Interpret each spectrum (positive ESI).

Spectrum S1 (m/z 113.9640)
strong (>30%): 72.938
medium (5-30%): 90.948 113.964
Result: Reads as inorganic or metal-containing ion. Estimated probability 0.65. Retention 0.8 min.

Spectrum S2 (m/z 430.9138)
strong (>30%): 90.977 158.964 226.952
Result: Probably not a sample metabolite as such: salt cluster ion, C6H6O12Na7+. Estimated probability 0.84. Retention 8.7 min.

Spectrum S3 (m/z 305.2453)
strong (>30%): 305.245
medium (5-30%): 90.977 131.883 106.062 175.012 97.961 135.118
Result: Ion formula C18H34NaO2+; adduct and structure open. This ion alone may not settle the call. Retention 7.1 min.

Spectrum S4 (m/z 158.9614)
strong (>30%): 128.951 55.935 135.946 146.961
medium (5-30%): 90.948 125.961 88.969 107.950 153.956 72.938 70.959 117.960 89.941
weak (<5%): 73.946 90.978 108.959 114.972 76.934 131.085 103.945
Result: Reads as inorganic or metal-containing ion. Estimated probability 0.80. Retention 3.1 min.

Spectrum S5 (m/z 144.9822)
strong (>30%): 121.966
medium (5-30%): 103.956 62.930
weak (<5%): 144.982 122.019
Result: Reads as inorganic or metal-containing ion. Estimated probability 0.80. Retention 7.7 min.

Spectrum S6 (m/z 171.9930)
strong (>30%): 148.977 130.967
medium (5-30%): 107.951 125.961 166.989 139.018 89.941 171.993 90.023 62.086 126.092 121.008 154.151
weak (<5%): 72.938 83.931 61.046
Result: Reads as inorganic or metal-containing ion. Estimated probability 0.80. Retention 0.8 min.

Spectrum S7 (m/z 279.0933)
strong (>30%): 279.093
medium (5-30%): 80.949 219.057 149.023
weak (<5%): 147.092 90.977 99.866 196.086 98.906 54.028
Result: Ion formula C18H16OP+; adduct and structure open. Retention 4.1 min.

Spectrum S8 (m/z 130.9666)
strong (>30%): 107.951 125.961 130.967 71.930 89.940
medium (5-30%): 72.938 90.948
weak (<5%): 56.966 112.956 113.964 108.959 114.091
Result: Reads as inorganic or metal-containing ion. Estimated probability 0.80. Retention 2.5 min.

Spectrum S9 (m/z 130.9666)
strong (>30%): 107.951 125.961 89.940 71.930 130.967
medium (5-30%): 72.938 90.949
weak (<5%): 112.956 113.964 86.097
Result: Reads as inorganic or metal-containing ion. Estimated probability 0.80. Retention 0.8 min.

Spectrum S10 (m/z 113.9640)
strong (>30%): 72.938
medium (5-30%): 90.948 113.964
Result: Probably not a sample metabolite as such: iron adduct ion, FeC2H4NO+. Estimated probability 0.96. Retention 2.1 min.

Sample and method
Acquired on: Q Exactive
Dose: 10 ug/ml
Project: samples run for paper
Accession: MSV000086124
